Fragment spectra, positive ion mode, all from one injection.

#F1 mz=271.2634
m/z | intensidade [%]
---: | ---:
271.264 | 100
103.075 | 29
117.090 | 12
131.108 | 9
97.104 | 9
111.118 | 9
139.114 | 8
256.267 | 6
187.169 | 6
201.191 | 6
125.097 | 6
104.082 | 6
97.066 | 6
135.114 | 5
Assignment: [M+H]+ of C17H34O2; a weak lead is Methyl hexadecanoate, CCCCCCCCCCCCCCCC(=O)OC or something close to it. Eluted at 8.3 min.

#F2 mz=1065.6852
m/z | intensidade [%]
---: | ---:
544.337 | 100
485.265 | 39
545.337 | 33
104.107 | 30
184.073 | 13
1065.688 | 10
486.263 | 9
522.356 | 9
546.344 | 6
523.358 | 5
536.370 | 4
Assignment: Ion formula C52H104N2NaO14P2+; adduct and structure open. Much of the strong signal is not assigned to this ion. Eluted at 6.0 min.

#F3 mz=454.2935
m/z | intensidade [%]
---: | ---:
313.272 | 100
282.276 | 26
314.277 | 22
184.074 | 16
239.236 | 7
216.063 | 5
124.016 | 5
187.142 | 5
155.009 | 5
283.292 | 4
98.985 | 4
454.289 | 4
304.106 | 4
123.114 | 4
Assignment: Ion formula C21H45NO7P+; adduct and structure open. This scan alone may not settle the call. Eluted at 5.8 min.

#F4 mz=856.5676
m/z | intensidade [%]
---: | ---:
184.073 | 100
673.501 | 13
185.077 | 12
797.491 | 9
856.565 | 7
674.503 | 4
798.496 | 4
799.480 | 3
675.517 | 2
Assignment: Tentative composition C44H84NNaO11P+. Eluted at 7.4 min.
Peaks: 797.491: C41H75NaO11P+ loss of C3H9N | 856.565: C44H84NNaO11P+ precursor

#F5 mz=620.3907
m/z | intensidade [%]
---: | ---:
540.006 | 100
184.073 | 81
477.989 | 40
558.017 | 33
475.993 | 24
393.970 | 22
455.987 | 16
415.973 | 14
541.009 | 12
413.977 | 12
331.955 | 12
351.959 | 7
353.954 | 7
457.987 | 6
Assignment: Tentative composition C31H59NO9P+. Much of the strong signal is not assigned to this ion. Eluted at 6.3 min.

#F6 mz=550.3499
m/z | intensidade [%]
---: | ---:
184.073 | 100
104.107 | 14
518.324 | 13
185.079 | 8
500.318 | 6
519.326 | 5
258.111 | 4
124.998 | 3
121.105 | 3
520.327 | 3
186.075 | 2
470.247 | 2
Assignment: Probably PC 19:1, C27H52NO8P, as [M+H]+. Eluted at 5.4 min.
Peaks: 104.107: C5H14NO+ | 518.324: C26H49NO7P+ loss of CH4O

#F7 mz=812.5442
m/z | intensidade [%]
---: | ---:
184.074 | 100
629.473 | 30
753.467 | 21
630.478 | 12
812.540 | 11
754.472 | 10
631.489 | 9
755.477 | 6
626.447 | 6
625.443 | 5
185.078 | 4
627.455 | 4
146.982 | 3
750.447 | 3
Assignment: Tentative composition C42H80NNaO10P+. Likely class: Glycerophospholipids. Eluted at 7.5 min.
Peaks: 625.443: C32H66O9P+ | 631.489: C37H68NaO6+ | 753.467: C39H71NaO10P+ loss of C3H9N | 812.540: C42H80NNaO10P+ precursor

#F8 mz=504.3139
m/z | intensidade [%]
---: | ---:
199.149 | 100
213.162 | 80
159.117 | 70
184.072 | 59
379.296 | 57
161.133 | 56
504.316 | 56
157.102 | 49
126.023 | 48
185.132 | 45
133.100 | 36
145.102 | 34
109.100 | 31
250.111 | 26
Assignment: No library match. Formula: undetermined. Small ions: 161.133 C12H17+, 159.117 C12H15+, 145.102 C11H13+. Eluted at 5.7 min.

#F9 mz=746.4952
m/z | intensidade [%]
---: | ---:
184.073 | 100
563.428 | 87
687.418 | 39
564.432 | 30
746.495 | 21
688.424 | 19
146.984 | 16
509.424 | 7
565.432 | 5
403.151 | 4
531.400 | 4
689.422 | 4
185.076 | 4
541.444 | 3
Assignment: Tentative composition C37H74NNaO10P+. Eluted at 7.6 min.
Peaks: 146.984: C4H4O4P+ | 687.418: C34H65NaO10P+ loss of C3H9N | 746.495: C37H74NNaO10P+ precursor

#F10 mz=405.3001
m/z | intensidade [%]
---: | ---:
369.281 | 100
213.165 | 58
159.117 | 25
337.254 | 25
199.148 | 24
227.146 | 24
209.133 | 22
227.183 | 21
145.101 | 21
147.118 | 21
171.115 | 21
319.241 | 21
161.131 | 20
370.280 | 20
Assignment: Tentative composition C25H41O4+. Another ion of the same compound would help confirm this. Eluted at 5.6 min.

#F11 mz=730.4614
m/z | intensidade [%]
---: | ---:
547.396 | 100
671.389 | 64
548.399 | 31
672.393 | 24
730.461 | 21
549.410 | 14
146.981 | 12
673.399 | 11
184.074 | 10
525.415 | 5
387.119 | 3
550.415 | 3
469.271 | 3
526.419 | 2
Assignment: A weak lead: PC 28:1;O2, C36H70NO10P, [M+Na]+. Eluted at 7.4 min.
Peaks: 146.981: C2H5NaO4P+ | 525.415: C31H57O6+ | 547.396: C31H56NaO6+ | 671.389: C33H61NaO10P+ loss of C3H9N | 730.461: C36H70NNaO10P+ precursor

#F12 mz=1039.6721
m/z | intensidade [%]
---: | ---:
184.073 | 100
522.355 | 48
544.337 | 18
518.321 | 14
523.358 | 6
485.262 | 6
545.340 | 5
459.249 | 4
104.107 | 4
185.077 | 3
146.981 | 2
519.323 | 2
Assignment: Probably LPC 18:2, C26H50NO7P, as [2M+H]+. Another ion of the same compound would help confirm this. Eluted at 5.9 min.

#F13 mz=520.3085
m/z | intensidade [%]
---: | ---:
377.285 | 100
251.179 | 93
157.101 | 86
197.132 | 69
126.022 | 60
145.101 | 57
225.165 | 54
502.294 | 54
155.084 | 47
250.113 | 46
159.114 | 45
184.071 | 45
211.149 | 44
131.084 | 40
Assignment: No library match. Formula: undetermined. Small ions: 157.101 C12H13+, 145.101 C11H13+. Eluted at 5.1 min.

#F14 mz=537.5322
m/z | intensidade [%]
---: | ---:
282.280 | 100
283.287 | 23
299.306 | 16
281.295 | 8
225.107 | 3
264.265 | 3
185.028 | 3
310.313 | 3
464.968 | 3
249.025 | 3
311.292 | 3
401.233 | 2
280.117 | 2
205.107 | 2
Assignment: [M+H]+ of C34H68N2O2; a weak lead is N-[2-(hexadecanoylamino)ethyl]hexadecanamide, CCCCCCCCCCCCCCCC(=O)NCCNC(=O)CCCCCCCCCCCCCCC or something close to it. Likely class: Fatty Acyls. Eluted at 10.3 min.
Peaks: 281.295: C18H37N2+ | 282.280: C18H36NO+ | 299.306: C18H39N2O+
Structure candidates for C34H68N2O2 [M+H]+, most likely first: N-[2-(hexadecanoylamino)ethyl]hexadecanamide, CCCCCCCCCCCCCCCC(=O)NCCNC(=O)CCCCCCCCCCCCCCC, p=39% | something else, p=61%

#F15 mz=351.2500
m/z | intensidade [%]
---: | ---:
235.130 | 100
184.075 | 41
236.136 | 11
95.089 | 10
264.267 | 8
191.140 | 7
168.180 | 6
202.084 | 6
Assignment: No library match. Formula: undetermined. Eluted at 7.1 min.

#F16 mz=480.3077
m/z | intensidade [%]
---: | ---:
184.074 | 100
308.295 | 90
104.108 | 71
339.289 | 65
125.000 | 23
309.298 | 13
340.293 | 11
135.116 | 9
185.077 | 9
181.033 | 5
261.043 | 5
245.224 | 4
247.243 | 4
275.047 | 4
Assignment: Ion formula C23H47NO7P+; adduct and structure open. This scan alone may not settle the call. Eluted at 6.0 min.
Peaks: 125.000: C2H6O4P+ | 135.116: C10H15+ | 308.295: C20H38NO+ | 339.289: C21H39O3+

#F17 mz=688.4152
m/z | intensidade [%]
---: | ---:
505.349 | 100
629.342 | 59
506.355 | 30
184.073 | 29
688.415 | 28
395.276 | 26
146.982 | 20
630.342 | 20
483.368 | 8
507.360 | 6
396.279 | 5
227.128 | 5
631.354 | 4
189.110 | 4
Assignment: A weak lead: PC 25:1;O2, C33H64NO10P, [M+Na]+. Eluted at 6.4 min.
Peaks: 146.982: C2H5NaO4P+ | 227.128: C12H19O4+ | 395.276: C21H40NaO5+ | 483.368: C28H51O6+ | 505.349: C28H50NaO6+ | 629.342: C30H55NaO10P+ loss of C3H9N

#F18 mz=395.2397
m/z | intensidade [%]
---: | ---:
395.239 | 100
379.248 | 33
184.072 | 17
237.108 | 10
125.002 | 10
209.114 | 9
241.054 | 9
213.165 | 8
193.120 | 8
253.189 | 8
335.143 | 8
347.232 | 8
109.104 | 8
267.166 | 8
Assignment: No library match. Formula: undetermined. Eluted at 5.7 min.

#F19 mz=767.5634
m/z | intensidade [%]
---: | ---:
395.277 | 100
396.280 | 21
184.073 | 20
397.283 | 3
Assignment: Tentative composition C42H80NaO10+. Eluted at 6.6 min.
Peaks: 395.277: C21H40NaO5+

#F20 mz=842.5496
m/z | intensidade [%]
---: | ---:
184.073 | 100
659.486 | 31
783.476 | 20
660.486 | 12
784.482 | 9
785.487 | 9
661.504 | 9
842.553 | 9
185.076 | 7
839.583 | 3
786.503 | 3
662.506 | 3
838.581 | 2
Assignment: Tentative composition C43H82NNaO11P+. Eluted at 7.3 min.
Peaks: 783.476: C40H73NaO11P+ loss of C3H9N | 842.553: C43H82NNaO11P+ precursor

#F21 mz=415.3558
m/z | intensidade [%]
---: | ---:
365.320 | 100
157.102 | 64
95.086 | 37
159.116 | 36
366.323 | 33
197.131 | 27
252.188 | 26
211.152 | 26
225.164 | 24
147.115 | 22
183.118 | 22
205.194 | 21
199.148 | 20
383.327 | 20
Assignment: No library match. Formula: undetermined. Small ions: 95.086 C7H11+. Eluted at 8.5 min.

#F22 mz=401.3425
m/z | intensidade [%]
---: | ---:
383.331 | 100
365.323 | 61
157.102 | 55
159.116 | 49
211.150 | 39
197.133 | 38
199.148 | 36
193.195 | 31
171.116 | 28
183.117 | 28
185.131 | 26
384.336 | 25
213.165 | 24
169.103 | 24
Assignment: Ion formula C27H45O2+; adduct and structure open. Eluted at 8.6 min.

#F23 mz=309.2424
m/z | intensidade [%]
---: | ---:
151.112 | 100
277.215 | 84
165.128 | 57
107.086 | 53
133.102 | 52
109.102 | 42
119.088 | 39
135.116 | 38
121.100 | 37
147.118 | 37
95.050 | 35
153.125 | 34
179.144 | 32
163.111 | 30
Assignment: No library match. Ranked ion formulas (unconfirmed): C19H33O3+ 0.30. Precursor loses CH4O to 277.215. Small ions: 165.128 C11H17O+, 151.112 C10H15O+, 107.086 C8H11+. Eluted at 7.0 min.

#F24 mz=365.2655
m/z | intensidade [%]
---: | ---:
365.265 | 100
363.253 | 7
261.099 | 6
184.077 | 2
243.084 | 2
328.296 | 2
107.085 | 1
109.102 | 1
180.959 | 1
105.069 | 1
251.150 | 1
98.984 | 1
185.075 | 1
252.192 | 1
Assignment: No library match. Formula: undetermined. Small ions: 109.102 C8H13+, 107.085 C8H11+. Eluted at 7.1 min.

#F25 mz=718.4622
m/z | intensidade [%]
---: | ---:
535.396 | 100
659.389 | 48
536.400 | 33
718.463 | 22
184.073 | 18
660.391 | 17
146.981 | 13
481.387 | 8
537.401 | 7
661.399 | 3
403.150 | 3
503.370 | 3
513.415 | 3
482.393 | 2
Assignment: [M+Na]+ of C35H70NO10P; a weak lead is CCCCCCCCCCCCCCCC(=O)OCC(COP(=O)(O)OCC[N+](C)(C)C)OC(=O)CCCCCCCC(OC)OC or something close to it. Eluted at 7.0 min.
Peaks: 146.981: C2H5NaO4P+ | 535.396: C30H56NaO6+ | 659.389: C32H61NaO10P+ loss of C3H9N | 718.463: C35H70NNaO10P+ precursor
Structure candidates for C35H71NO10P [M+Na]+, most likely first: CCCCCCCCCCCCCCCC(=O)OCC(COP(=O)(O)OCC[N+](C)(C)C)OC(=O)CCCCCCCC(OC)OC, p=54% | something else, p=46%

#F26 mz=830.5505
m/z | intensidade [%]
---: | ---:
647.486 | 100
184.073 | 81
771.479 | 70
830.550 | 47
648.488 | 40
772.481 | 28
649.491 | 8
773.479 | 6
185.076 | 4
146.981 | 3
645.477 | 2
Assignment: Probably PC 34:1;O3, C42H82NO11P, as [M+Na]+. Eluted at 6.7 min.
Peaks: 771.479: C39H73NaO11P+ loss of C3H9N | 830.550: C42H82NNaO11P+ precursor

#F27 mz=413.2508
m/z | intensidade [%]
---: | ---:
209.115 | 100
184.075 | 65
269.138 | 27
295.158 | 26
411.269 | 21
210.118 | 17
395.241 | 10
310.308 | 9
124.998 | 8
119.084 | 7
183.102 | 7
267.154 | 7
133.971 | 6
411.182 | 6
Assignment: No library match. Formula: undetermined. Eluted at 6.1 min.

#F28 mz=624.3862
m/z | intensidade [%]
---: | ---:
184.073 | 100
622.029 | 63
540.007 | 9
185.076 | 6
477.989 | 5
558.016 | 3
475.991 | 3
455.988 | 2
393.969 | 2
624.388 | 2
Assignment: A weak lead: PC 22:1;O2, C30H58NO10P, [M+H]+. Eluted at 6.4 min.

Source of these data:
Source given for the study: Chordata
Acquired on: maXis
Run details: extract: methanol (100%); animal group: reptile; material: feces (bile acid extract); method: C18 reverse phase, ESI positive, maXis Impact HD; health: no disease reported
Data set: TEST Bile Acids
Keywords: Bile Acids
MassIVE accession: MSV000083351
